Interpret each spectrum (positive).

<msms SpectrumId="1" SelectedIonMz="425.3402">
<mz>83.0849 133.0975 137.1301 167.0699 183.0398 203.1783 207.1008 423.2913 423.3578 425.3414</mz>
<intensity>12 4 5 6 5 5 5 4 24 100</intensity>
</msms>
By mass alone: 83.0849 C6H11+. No formula scored well. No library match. Retention 701 s.

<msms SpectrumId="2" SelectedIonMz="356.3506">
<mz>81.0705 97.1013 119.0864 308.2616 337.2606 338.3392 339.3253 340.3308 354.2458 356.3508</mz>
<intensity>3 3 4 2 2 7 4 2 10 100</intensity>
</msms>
Best ion formula, uncertain: C22H46NO2+. Retention 659 s.

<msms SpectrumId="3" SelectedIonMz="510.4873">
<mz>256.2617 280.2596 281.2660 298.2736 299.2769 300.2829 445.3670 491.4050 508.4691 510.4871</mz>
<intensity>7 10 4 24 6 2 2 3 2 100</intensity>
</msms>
Tentatively the lipid Cer 32:1;O2 (C32H63NO3, [M+H]+). Estimated probability 0.58. Retention 700 s.
Peaks: m/z 256.2617 C16H34NO+; m/z 280.2596 C18H34NO+; m/z 298.2736 C18H36NO2+; m/z 510.4871 C32H64NO3+ (precursor)

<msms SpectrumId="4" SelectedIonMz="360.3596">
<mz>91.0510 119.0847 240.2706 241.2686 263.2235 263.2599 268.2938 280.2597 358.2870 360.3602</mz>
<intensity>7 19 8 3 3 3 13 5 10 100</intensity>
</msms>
Best ion formula, uncertain: C25H46N+. Retention 718 s.

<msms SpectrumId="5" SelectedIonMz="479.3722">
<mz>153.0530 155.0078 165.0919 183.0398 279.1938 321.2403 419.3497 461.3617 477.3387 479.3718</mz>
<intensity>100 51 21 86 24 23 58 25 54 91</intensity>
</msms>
Best ion formula, uncertain: C29H51O5+. A better scan would help confirm this. Estimated probability 0.82. Retention 708 s.
Peaks: m/z 153.0530 C8H9O3+; m/z 279.1938 C17H27O3+; m/z 321.2403 C20H33O3+ loss of C9H18O2; m/z 419.3497 C27H47O3+ loss of C2H4O2; m/z 461.3617 C29H49O4+ loss of H2O; m/z 479.3718 C29H51O5+ (precursor)

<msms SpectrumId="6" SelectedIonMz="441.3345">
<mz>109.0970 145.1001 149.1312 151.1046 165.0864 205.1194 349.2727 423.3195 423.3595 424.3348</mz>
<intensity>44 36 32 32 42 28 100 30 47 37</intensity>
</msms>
Ion C29H45O3+, likely [M+H]+ of C29H44O3; structure open. Retention 684 s.

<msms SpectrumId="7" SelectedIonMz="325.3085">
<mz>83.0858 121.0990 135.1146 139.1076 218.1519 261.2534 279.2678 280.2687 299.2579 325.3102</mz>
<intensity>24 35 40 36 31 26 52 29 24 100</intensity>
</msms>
Tentatively the lipid FA 19:1 ethyl ester (C21H40O2, [M+H]+). Retention 652 s.

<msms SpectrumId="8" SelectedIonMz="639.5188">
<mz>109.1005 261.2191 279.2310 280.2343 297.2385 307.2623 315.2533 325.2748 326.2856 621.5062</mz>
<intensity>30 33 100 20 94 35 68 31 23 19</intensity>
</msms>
Neutral losses: H2O to 621.5062. No formula scored well. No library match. Retention 650 s.

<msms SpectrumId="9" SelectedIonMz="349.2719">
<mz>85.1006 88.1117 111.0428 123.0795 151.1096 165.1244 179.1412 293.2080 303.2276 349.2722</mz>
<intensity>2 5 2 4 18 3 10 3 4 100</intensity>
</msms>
Ion C22H37O3+, likely [M+H]+ of C22H36O3; structure open. Estimated probability 0.72. Retention 684 s.
Peaks: m/z 85.1006 C6H13+; m/z 111.0428 C6H7O2+; m/z 123.0795 C8H11O+; m/z 151.1096 C10H15O+ loss of C12H22O2; m/z 165.1244 C11H17O+ loss of C11H20O2; m/z 179.1412 C12H19O+ loss of C10H18O2; m/z 293.2080 C18H29O3+ loss of C4H8; m/z 303.2276 C20H31O2+ loss of C2H6O; m/z 349.2722 C22H37O3+ (precursor)

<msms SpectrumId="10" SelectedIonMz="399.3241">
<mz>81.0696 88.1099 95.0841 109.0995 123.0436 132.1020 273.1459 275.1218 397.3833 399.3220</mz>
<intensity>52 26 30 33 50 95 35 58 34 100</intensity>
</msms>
By mass alone: 88.1099 C5H14N+, 81.0696 C6H9+. No formula scored well. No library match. Retention 670 s.

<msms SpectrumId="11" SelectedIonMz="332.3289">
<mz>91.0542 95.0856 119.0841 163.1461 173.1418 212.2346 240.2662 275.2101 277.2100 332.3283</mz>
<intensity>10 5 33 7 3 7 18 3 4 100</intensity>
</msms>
Best ion formula, uncertain: C23H42N+. Estimated probability 0.86. Retention 685 s.
Peaks: m/z 91.0542 C7H7+; m/z 95.0856 C7H11+; m/z 119.0841 C9H11+; m/z 163.1461 C12H19+ loss of C11H23N; m/z 212.2346 C14H30N+ loss of C9H12; m/z 240.2662 C16H34N+ loss of C7H8; m/z 332.3283 C23H42N+ (precursor)

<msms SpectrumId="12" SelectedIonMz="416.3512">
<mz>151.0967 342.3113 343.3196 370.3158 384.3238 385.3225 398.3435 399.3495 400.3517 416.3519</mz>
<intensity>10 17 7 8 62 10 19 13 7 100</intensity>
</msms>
Best ion formula, uncertain: C27H46NO2+. Estimated probability 0.59. Retention 663 s.
Peaks: m/z 342.3113 C24H40N+ loss of C3H6O2; m/z 384.3238 C26H42NO+ loss of CH4O; m/z 416.3519 C27H46NO2+ (precursor)

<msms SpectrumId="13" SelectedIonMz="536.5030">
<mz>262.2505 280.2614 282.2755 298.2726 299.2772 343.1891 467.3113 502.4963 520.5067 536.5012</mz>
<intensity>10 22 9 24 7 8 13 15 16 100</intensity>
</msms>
Tentative formulas, best first: C34H66NO3+ (score 0.77, explains 66%). Top candidate: [M+H]+ of C34H65NO3. Under C34H66NO3+: fragment formulas: 298.2726 C18H36NO2+, 282.2755 C18H36NO+, 280.2614 C18H34NO+, 262.2505 C18H32N+. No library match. Retention 717 s.

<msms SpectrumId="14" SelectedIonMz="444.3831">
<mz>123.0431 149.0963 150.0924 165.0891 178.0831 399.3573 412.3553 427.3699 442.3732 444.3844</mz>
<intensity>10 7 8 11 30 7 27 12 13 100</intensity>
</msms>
Neutral losses: CH4O to 412.3553, CH3NO to 399.3573. No formula scored well. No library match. Retention 707 s.

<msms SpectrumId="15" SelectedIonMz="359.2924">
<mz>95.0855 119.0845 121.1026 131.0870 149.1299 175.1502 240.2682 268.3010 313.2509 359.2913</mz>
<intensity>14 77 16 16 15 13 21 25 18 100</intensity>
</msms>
Best ion formula, uncertain: C24H39O2+. Estimated probability 0.86. Retention 698 s.
Peaks: m/z 95.0855 C7H11+; m/z 119.0845 C9H11+; m/z 149.1299 C11H17+; m/z 313.2509 C22H33O+ loss of C2H6O; m/z 359.2913 C24H39O2+ (precursor)

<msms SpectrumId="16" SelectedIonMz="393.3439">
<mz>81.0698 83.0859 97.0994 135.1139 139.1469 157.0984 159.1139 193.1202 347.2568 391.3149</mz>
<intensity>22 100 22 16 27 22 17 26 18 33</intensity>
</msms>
By mass alone: 139.1469 C10H19+, 97.0994 C7H13+, 83.0859 C6H11+, 81.0698 C6H9+. No formula scored well. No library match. Retention 680 s.

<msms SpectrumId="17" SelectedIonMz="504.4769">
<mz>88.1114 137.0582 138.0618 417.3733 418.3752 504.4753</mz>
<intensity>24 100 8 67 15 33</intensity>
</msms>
Tentative formulas, best first: C33H62NO2+ (score 0.69, explains 61%). Under C33H62NO2+: main product ions: 417.3733 C28H49O2+, 137.0582 C8H9O2+, 88.1114 C5H14N+. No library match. Retention 686 s.

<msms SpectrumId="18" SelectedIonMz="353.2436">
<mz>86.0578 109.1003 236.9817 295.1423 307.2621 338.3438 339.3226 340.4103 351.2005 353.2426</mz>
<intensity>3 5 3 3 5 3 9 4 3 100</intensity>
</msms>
The ion is C22H34NaO2+. Another ion of the same compound would help confirm this. Retention 660 s.

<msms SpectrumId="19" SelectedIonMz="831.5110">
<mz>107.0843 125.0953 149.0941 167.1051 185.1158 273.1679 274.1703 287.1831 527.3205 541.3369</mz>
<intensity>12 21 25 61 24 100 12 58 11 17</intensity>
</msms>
Best ion formula, uncertain: C43H75O15+. Another ion of the same compound would help confirm this. Estimated probability 0.55. Retention 694 s.
Peaks: m/z 107.0843 C8H11+; m/z 125.0953 C8H13O+; m/z 149.0941 C10H13O+; m/z 167.1051 C10H15O2+; m/z 185.1158 C10H17O3+; m/z 273.1679 C14H25O5+; m/z 287.1831 C15H27O5+; m/z 527.3205 C28H47O9+; m/z 541.3369 C29H49O9+

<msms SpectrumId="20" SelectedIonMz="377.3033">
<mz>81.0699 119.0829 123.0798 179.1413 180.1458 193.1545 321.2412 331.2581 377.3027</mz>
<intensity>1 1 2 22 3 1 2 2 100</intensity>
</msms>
Ion C24H41O3+, likely [M+H]+ of C24H40O3; structure open. Estimated probability 0.80. Retention 725 s.
Structure candidates for C24H40O3 [M+H]+, most likely first: CCCCCc1oc(C=CCCCCCCCCCCC(=O)O)c(C)c1C (in silico): 14%; other: 86%
Peaks: m/z 81.0699 C6H9+; m/z 119.0829 C9H11+; m/z 123.0798 C8H11O+; m/z 179.1413 C12H19O+ loss of C12H22O2; m/z 321.2412 C20H33O3+ loss of C4H8; m/z 331.2581 C22H35O2+ loss of C2H6O; m/z 377.3027 C24H41O3+ (precursor)

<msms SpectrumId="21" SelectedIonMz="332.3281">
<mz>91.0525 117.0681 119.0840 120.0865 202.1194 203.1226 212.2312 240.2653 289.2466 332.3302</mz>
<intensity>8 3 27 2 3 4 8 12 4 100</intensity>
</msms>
Best ion formula, uncertain: C23H42N+. A better scan would help confirm this. Estimated probability 0.84. Retention 724 s.
Peaks: m/z 91.0525 C7H7+; m/z 117.0681 C9H9+; m/z 119.0840 C9H11+; m/z 240.2653 C16H34N+ loss of C7H8; m/z 332.3302 C23H42N+ (precursor)

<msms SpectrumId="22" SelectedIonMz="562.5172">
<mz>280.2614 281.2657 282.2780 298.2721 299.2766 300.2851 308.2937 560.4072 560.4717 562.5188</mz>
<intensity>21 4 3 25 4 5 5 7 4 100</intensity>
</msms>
Likely the lipid Cer 36:3;O2 (C36H67NO3, [M+H]+). Estimated probability 0.85. Retention 722 s.
Peaks: m/z 280.2614 C18H34NO+; m/z 282.2780 C18H36NO+; m/z 298.2721 C18H36NO2+; m/z 300.2851 C18H38NO2+; m/z 308.2937 C20H38NO+; m/z 562.5188 C36H68NO3+ (precursor)

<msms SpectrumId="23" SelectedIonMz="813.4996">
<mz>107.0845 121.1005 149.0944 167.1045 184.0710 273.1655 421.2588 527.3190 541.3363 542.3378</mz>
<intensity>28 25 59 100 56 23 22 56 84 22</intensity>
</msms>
By mass alone: 121.1005 C9H13+. No formula scored well. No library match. Retention 695 s.

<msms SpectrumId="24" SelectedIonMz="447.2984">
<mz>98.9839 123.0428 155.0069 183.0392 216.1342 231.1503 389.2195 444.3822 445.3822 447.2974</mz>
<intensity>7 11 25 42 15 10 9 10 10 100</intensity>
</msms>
Best ion formula, uncertain: C29H39N2O2+. The call may need more than this one scan. Retention 680 s.

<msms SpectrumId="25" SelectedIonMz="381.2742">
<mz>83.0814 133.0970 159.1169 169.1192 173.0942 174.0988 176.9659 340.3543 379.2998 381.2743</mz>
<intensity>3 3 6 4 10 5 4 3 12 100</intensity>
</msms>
Best ion formula, uncertain: C24H38NaO2+. Another ion of the same compound would help confirm this. Retention 699 s.

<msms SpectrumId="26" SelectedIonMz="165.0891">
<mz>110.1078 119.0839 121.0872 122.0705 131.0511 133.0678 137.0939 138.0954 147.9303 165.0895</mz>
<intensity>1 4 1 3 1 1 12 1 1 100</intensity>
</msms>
Best ion formula, uncertain: C10H13O2+. May be an in-source fragment. Estimated probability 0.72. Retention 667 s.
Peaks: m/z 119.0839 C9H11+ loss of CH2O2; m/z 137.0939 C9H13O+ loss of CO; m/z 165.0895 C10H13O2+ (precursor)

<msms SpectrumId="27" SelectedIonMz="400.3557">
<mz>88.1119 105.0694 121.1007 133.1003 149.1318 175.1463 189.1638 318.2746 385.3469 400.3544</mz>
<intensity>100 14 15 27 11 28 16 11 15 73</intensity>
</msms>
Likely amylamine-C22:5, CCC=CCC=CCC=CCC=CCC=CCCCCCC(=O)NCCCCC or a close isomer (C27H45NO, [M+H]+). Estimated probability 0.75. Retention 653 s.
Structure candidates for C27H45NO [M+H]+, most likely first: amylamine-C22:5, CCC=CCC=CCC=CCC=CCC=CCCCCCC(=O)NCCCCC: 43%; other: 57%
Peaks: m/z 88.1119 C5H14N+; m/z 105.0694 C8H9+; m/z 121.1007 C9H13+; m/z 133.1003 C10H13+; m/z 149.1318 C11H17+; m/z 175.1463 C13H19+; m/z 189.1638 C14H21+; m/z 318.2746 C21H36NO+ loss of C6H10; m/z 400.3544 C27H46NO+ (precursor)

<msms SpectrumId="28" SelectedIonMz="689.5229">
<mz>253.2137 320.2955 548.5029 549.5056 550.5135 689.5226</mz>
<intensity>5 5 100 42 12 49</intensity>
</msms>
Best ion formula, uncertain: C37H74N2O7P+. Estimated probability 0.65. Retention 701 s.
Peaks: m/z 253.2137 C16H29O2+; m/z 320.2955 C21H38NO+; m/z 550.5135 C35H68NO3+ loss of C2H6NO4P; m/z 689.5226 C37H74N2O7P+ (precursor)

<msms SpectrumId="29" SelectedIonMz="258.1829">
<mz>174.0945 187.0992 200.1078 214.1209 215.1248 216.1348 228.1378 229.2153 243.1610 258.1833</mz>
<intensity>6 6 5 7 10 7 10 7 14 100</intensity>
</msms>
Neutral losses: C3H6 to 216.1348. No formula scored well. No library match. Retention 684 s.

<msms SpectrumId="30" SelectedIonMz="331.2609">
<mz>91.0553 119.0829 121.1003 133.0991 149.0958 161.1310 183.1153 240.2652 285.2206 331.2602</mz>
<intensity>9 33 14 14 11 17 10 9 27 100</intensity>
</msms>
The ion is C22H35O2+. Likely class: Fatty Acyls. A better scan would help confirm this. Estimated probability 0.98. Retention 659 s.
Peaks: m/z 119.0829 C9H11+; m/z 121.1003 C9H13+; m/z 133.0991 C10H13+ loss of C12H22O2; m/z 149.0958 C10H13O+ loss of C12H22O; m/z 161.1310 C12H17+ loss of C10H18O2; m/z 285.2206 C20H29O+ loss of C2H6O; m/z 331.2602 C22H35O2+ (precursor)

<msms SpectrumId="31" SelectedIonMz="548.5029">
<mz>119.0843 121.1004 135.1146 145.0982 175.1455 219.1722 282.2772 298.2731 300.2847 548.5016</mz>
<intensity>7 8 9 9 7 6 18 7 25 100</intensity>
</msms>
Tentative formulas, best first: C35H66NO3+ (score 0.68, explains 80%). Top candidate: [M+H]+ of C35H65NO3. Under C35H66NO3+: main product ions: 300.2847 C18H38NO2+, 298.2731 C18H36NO2+, 282.2772 C18H36NO+, 219.1722 C15H23O+, 175.1455 C13H19+, 145.0982 C11H13+, 135.1146 C10H15+, 121.1004 C9H13+, 119.0843 C9H11+. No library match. Retention 707 s.

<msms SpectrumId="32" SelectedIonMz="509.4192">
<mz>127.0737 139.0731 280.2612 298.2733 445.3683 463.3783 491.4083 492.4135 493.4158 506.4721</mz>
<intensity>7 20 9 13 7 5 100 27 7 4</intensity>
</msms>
Ion C31H57O5+, likely [M+H]+ of C31H56O5; structure open. Estimated probability 0.74. Retention 708 s.
Peaks: m/z 127.0737 C7H11O2+; m/z 139.0731 C8H11O2+; m/z 445.3683 C29H49O3+ loss of C2H8O2; m/z 463.3783 C29H51O4+ loss of C2H6O; m/z 491.4083 C31H55O4+ loss of H2O

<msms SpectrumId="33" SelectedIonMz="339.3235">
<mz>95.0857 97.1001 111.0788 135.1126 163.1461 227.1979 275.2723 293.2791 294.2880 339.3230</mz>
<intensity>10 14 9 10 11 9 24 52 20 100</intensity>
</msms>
Tentatively the lipid FA 20:1 ethyl ester (C22H42O2, [M+H]+). Estimated probability 0.52. Retention 674 s.
Peaks: m/z 95.0857 C7H11+; m/z 97.1001 C7H13+; m/z 111.0788 C7H11O+; m/z 163.1461 C12H19+ loss of C10H24O2; m/z 227.1979 C14H27O2+ loss of C8H16; m/z 275.2723 C20H35+ loss of C2H8O2; m/z 293.2791 C20H37O+ loss of C2H6O; m/z 339.3230 C22H43O2+ (precursor)

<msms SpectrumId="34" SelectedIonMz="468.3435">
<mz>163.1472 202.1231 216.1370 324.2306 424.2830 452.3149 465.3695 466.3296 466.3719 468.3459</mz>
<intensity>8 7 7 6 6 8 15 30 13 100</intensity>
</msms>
Best ion formula, uncertain: C23H51NO6P+. Another ion of the same compound would help confirm this. Retention 698 s.

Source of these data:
Species: Mus musculus
Mass spectrometer: maXis
Preparation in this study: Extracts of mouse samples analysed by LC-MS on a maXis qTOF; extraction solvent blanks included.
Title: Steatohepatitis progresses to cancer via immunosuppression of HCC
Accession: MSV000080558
